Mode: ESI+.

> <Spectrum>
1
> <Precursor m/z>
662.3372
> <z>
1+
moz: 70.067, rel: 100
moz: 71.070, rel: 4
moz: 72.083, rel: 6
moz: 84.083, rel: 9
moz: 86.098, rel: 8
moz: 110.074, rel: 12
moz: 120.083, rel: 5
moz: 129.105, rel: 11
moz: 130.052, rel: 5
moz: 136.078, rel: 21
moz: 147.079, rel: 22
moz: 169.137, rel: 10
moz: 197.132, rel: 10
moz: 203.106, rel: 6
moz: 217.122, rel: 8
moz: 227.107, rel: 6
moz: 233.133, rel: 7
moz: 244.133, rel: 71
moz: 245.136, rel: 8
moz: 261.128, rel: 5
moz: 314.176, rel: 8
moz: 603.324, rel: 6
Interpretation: Ion formula probably C27H48N7O12+. This spectrum alone may not be enough to confirm it. Some main peaks are unassigned, so the spectrum may be mixed. RT = 4.6 min

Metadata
Mass spectrometer: Q Exactive
Preparation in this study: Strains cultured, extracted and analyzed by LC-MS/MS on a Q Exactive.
Sample: run type: pooled QC
Project: Tiny Earth JGI strains Batch 1
